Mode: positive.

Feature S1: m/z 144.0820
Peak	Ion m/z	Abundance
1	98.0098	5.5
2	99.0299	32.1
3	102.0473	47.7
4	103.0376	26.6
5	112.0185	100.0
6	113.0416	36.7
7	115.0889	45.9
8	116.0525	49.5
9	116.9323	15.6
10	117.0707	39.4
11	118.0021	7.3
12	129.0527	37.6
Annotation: Losses from the precursor: HCN to 117.0707. No formula scored well. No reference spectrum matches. It comes off at 4.8 min.

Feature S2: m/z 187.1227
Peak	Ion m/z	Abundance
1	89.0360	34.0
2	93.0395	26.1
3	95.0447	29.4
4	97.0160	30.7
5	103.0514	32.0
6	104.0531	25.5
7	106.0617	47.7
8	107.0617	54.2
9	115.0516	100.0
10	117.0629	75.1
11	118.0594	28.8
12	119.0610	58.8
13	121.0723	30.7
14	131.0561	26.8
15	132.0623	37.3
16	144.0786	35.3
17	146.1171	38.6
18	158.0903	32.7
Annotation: Losses from the precursor: C5H8 to 119.0610. No formula scored well. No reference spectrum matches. It comes off at 4.9 min.

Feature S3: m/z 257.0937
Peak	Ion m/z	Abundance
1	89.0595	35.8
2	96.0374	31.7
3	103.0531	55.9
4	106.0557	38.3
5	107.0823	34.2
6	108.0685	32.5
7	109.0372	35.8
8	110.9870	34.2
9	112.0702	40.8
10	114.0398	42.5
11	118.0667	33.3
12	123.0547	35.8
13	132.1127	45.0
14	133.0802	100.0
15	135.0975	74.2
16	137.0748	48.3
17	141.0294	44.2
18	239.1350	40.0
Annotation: Small ions: 132.1127 C5H14N3O+, 89.0595 C4H9O2+. Often a marker: 89.0595 (polyethylene glycol unit); isomers are possible. No formula scored well. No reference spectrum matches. It comes off at 5.0 min.

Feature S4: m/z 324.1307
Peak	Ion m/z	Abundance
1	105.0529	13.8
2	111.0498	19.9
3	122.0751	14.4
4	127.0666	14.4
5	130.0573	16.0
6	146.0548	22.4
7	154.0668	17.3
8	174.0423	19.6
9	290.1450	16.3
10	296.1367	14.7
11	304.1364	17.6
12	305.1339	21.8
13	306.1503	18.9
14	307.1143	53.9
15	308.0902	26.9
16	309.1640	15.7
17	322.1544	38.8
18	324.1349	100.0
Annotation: Losses from the precursor: CO to 296.1367. Small ions: 105.0529 C4H9O3+. No formula scored well. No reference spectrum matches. It comes off at 5.1 min.

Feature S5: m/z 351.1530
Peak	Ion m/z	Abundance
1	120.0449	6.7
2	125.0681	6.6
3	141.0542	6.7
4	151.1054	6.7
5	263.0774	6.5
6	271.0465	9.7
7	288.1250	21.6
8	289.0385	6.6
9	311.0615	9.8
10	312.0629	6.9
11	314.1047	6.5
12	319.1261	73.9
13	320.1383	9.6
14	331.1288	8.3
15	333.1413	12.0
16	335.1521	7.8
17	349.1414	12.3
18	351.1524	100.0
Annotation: Losses from the precursor: H2O to 333.1413, CH4O to 319.1261. Small ions: 151.1054 C5H15N2O3+. Tentative formulas, best first: C17H23N2O6+ (62% of fragment height). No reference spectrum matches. It comes off at 5.2 min.

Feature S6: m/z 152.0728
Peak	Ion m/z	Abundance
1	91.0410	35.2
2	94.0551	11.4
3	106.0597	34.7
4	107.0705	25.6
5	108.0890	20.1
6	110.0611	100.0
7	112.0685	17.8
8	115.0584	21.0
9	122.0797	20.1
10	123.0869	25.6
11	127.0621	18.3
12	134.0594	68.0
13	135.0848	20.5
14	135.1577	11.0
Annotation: Losses from the precursor: C2H2O to 110.0611. Small ions: 110.0611 C6H8NO+. No formula scored well. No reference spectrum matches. It comes off at 5.4 min.

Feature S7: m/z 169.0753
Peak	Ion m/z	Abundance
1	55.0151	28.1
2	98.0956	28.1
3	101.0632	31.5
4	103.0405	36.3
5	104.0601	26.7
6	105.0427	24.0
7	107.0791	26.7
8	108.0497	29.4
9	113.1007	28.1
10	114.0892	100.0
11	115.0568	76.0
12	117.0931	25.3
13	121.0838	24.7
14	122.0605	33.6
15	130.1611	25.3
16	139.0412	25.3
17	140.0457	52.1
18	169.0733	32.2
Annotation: Best ion formula, uncertain: C9H10N2Na+. This ion alone may not settle the call. Some main peaks are unassigned, so the spectrum may be mixed. It comes off at 5.4 min.

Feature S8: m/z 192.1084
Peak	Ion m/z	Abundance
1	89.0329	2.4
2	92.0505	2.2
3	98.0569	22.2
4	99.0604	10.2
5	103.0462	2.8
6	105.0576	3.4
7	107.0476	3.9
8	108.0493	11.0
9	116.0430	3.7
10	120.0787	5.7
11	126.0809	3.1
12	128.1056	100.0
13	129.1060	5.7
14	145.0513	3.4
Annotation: No formula scored well. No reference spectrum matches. It comes off at 5.5 min.

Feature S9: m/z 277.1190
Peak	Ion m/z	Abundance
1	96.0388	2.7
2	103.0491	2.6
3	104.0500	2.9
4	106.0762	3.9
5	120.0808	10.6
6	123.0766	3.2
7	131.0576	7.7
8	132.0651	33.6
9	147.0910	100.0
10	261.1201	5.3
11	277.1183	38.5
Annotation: Assigned ions: 147.0910 C9H11N2+, 132.0651 C5H10NO3+, 120.0808 C8H10N+. Best ion formula, uncertain: C14H17N2O4+. It comes off at 5.8 min.

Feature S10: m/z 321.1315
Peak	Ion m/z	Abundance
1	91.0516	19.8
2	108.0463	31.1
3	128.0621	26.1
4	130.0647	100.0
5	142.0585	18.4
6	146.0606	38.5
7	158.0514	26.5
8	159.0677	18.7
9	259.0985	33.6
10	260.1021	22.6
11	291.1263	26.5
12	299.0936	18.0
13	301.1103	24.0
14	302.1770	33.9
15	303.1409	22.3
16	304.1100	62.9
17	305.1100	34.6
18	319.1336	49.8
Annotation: Small ions: 142.0585 C5H8N3O2+. No formula scored well. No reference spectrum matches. It comes off at 5.9 min.

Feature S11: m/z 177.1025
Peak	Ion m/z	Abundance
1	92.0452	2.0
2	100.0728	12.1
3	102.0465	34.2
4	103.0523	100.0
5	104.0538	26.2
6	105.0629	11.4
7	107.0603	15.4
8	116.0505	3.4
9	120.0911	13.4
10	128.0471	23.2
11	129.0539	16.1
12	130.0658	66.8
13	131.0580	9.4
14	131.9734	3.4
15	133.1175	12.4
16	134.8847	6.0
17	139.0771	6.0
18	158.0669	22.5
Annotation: Peaks explained: 131.0580 C8H7N2+, 130.0658 C9H8N+, 128.0471 C9H6N+, 107.0603 C6H7N2+, 103.0523 C8H7+. Likely formula C10H12N2O ([M+H]+, ion C10H13N2O+). It comes off at 5.9 min.
Chance of each structure for C10H12N2O [M+H]+: 1-amino-2-(1h-indol-3-yl)ethanol, NC(O)Cc1c[nH]c2ccccc12 (12%) | not listed (88%)

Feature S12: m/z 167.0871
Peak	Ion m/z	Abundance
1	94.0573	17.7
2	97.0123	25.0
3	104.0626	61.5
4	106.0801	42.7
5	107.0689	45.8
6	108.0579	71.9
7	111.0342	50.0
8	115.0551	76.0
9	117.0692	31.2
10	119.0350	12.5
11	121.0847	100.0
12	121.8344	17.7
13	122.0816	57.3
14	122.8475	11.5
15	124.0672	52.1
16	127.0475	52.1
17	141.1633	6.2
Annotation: No formula scored well. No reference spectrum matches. It comes off at 5.9 min.

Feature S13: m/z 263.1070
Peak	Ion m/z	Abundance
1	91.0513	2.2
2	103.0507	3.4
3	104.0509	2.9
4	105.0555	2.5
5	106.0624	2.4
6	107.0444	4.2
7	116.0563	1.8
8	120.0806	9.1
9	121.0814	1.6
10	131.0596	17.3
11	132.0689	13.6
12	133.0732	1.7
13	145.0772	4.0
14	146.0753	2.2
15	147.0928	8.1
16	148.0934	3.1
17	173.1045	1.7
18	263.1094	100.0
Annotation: Tentative formulas, best first: C10H19N2O4S+ (86% of fragment height). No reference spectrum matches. It comes off at 6.0 min.

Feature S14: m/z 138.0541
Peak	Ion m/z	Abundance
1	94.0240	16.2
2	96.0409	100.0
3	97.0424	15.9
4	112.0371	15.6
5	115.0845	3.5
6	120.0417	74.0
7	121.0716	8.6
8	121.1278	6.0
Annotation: Losses from the precursor: H2O to 120.0417. The ion is C7H8NO2+. A better scan would help confirm this. Some main peaks are unassigned, so the spectrum may be mixed. It comes off at 6.0 min.

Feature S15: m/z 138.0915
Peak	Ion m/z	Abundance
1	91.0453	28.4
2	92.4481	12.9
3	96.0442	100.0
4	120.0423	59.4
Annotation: Losses from the precursor: C3H6 to 96.0442. Likely formula C8H11NO ([M+H]+, ion C8H12NO+). Some main peaks are unassigned, so the spectrum may be mixed. It comes off at 6.1 min.

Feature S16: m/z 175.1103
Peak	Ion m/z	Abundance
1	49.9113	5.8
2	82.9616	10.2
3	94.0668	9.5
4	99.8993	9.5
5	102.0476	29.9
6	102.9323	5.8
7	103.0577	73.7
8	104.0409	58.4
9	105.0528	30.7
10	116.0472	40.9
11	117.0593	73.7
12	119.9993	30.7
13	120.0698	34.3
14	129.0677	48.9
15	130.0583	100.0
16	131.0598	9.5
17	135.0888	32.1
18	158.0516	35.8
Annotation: Losses from the precursor: C2H6O to 129.0677. No formula scored well. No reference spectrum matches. It comes off at 6.5 min.

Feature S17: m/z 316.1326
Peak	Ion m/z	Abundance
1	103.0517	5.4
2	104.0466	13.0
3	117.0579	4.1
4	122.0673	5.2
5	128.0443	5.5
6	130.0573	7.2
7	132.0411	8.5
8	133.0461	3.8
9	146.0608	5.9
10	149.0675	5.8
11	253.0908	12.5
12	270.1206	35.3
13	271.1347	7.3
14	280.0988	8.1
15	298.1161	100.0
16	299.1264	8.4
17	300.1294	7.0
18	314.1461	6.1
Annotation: Likely formula C16H17N3O4 ([M+H]+, ion C16H18N3O4+). A better scan would help confirm this. It comes off at 6.6 min.
Chance of each structure for C16H17N3O4 [M+H]+: Asperochramide D, O=C1NC(CC2(O)C(=O)Nc3ccccc32)C(=O)N2CCCC12 (15%) | O=C1C2CCCN2C(=O)C2(O)CC3(O)c4ccccc4NC3N12 (in silico) (3%) | not listed (82%)

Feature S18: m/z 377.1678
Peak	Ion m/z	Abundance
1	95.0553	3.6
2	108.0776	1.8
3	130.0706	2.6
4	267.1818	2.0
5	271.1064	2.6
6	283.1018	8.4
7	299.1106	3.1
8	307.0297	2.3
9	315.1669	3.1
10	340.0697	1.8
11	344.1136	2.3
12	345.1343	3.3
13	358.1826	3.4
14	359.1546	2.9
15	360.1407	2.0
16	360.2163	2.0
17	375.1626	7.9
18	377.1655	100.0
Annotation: Losses from the precursor: NH3 to 360.1407, H2O to 359.1546. No formula scored well. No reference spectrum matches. It comes off at 6.6 min.

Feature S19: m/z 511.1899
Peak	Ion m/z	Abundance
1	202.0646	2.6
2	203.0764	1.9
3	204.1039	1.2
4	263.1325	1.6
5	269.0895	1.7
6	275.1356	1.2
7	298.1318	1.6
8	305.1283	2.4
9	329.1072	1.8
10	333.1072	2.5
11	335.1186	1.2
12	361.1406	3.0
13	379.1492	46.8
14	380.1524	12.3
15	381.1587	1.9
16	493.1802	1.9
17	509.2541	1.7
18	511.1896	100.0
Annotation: Losses from the precursor: C5H8O4 to 379.1492. Tentative formulas, best first: C27H31N2O6S+ (96% of fragment height). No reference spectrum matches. It comes off at 6.7 min.

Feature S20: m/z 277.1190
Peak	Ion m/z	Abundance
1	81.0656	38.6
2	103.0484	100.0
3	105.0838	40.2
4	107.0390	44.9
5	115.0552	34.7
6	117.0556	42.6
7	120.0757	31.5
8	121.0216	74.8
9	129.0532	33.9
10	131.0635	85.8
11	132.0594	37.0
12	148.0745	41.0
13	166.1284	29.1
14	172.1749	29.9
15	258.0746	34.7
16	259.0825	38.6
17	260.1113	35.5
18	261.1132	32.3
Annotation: Losses from the precursor: C5H7NO3 to 148.0745. Small ions: 103.0484 C3H7N2O2+. No formula scored well. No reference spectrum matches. It comes off at 6.9 min.

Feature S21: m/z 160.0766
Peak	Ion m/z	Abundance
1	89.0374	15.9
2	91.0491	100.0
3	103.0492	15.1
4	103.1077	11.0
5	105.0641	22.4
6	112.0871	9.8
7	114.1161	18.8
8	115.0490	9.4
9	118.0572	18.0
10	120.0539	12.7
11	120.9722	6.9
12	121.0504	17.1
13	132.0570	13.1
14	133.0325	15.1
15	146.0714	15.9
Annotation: Best ion formula, uncertain: C10H10NO+. This ion alone may not settle the call. Some main peaks are unassigned, so the spectrum may be mixed. It comes off at 7.1 min.

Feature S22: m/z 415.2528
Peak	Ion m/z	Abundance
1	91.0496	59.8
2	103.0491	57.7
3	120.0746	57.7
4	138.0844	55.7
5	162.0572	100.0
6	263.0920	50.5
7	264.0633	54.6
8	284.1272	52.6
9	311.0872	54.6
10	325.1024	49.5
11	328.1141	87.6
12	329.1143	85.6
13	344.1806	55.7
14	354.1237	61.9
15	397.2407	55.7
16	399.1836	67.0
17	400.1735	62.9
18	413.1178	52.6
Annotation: Losses from the precursor: H2O to 397.2407. Best ion formula, uncertain: C18H39O10+. This ion alone may not settle the call. Some main peaks are unassigned, so the spectrum may be mixed. It comes off at 7.2 min.

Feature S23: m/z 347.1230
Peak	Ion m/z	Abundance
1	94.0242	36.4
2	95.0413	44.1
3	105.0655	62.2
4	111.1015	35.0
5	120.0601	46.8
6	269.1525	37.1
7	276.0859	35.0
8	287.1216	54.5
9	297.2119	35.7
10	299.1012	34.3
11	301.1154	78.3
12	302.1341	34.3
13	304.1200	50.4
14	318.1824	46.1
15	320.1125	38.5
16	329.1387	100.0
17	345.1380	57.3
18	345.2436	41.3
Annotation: Losses from the precursor: HCN to 320.1125, CH2O2 to 301.1154. No formula scored well. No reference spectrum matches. It comes off at 7.3 min.

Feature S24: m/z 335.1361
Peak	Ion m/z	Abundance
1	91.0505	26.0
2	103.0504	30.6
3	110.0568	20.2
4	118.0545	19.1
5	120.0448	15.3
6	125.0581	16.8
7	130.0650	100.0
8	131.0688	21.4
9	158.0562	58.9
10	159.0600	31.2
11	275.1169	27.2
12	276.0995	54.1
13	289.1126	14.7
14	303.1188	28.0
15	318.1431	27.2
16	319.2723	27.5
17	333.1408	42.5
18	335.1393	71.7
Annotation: No formula scored well. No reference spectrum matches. It comes off at 7.3 min.

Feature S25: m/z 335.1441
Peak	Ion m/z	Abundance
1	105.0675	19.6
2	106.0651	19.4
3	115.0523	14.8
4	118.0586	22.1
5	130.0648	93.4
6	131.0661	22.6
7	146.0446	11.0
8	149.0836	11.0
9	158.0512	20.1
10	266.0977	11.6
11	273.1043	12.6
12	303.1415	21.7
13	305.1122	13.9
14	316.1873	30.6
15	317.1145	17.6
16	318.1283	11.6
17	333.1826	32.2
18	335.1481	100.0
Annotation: No formula scored well. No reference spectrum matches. It comes off at 7.3 min.

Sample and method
Species: Bacteria (unidentified marine isolate)
MS platform: micrOTOF-Q II
Preparation in this study: Cultures in A1 liquid medium extracted with ethyl acetate; reverse phase C18 LC-MS on micrOTOF-Q II, electrospray positive mode.
Insecticidal activity class: C
Material: bacterial culture extract
Extract: ethyl acetate
Medium: A1 liquid medium
Method: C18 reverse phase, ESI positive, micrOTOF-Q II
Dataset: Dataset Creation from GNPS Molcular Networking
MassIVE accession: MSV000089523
